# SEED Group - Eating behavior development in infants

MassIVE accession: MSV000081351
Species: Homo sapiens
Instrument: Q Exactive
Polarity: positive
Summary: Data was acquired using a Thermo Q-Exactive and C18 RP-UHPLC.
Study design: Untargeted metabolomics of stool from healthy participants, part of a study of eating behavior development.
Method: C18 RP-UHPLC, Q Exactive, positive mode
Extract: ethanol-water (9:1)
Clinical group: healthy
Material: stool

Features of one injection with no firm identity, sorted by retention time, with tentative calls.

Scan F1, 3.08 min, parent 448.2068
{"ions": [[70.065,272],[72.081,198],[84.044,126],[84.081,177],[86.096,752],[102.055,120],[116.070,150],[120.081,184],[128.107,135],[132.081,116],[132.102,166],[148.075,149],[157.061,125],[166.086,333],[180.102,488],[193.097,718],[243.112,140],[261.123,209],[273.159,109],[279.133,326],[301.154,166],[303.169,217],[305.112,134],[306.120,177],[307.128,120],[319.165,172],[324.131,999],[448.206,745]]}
Ion formula probably C22H30N3O7+. This scan alone may not settle the call. Estimated probability 0.85.
Peaks: m/z 70.065 C4H8N+; m/z 72.081 C4H10N+; m/z 84.044 C4H6NO+; m/z 84.081 C5H10N+; m/z 86.096 C5H12N+; m/z 102.055 C4H8NO2+; m/z 116.070 C5H10NO2+; m/z 120.081 C8H10N+; m/z 128.107 C7H14NO+; m/z 132.081 C9H10N+; m/z 132.102 C6H14NO2+; m/z 148.075 C9H10NO+; m/z 157.061 C6H9N2O3+; m/z 166.086 C9H12NO2+; m/z 180.102 C10H14NO2+; m/z 193.097 C10H13N2O2+; m/z 243.112 C14H15N2O2+; m/z 261.123 C14H17N2O3+; m/z 273.159 C16H21N2O2+; m/z 279.133 C14H19N2O4+; m/z 301.154 C17H21N2O3+; m/z 303.169 C17H23N2O3+; m/z 305.112 C15H17N2O5+; m/z 306.120 C15H18N2O5+•; m/z 307.128 C15H19N2O5+; m/z 319.165 C17H23N2O4+; m/z 324.131 C15H20N2O6+•; m/z 448.206 C22H30N3O7+ precursor

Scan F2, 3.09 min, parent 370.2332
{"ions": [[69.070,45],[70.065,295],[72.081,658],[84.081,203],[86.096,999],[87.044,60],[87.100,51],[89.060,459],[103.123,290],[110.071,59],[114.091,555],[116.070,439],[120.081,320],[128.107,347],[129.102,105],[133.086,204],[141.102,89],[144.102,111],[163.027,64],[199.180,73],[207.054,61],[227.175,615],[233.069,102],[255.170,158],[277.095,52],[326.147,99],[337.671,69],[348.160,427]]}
Ion formula probably C18H32N3O5+. Estimated probability 0.79.
Peaks: m/z 69.070 C5H9+; m/z 70.065 C4H8N+; m/z 72.081 C4H10N+; m/z 84.081 C5H10N+; m/z 86.096 C5H12N+; m/z 87.044 C4H7O2+; m/z 103.123 C5H15N2+; m/z 110.071 C5H8N3+; m/z 114.091 C6H12NO+; m/z 116.070 C5H10NO2+; m/z 120.081 C8H10N+; m/z 128.107 C7H14NO+; m/z 129.102 C6H13N2O+; m/z 141.102 C7H13N2O+; m/z 144.102 C7H14NO2+; m/z 199.180 C11H23N2O+; m/z 227.175 C12H23N2O2+; m/z 255.170 C13H23N2O3+

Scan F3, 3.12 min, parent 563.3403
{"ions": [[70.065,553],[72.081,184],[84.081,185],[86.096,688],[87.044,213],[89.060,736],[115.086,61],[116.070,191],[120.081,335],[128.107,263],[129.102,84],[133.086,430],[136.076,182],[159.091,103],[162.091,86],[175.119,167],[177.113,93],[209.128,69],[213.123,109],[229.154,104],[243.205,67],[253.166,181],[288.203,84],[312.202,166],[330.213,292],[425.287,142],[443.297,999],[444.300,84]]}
Ranked ion formulas (unconfirmed): C24H47N6O9+, score 0.09. Fragments with one fitting formula: 159.091 C10H11N2+, 136.076 C8H10NO+, 133.086 C6H13O3+, 129.102 C6H13N2O+, 128.107 C7H14NO+, 120.081 C8H10N+, 116.070 C5H10NO2+, 115.086 C5H11N2O+, 89.060 C4H9O2+, 87.044 C4H7O2+, 86.096 C5H12N+, 84.081 C5H10N+, 72.081 C4H10N+, 70.065 C4H8N+. Possible markers: 136.076 (tyrosine immonium), 133.086 (polyethylene glycol unit), 120.081 (phenylalanine immonium).
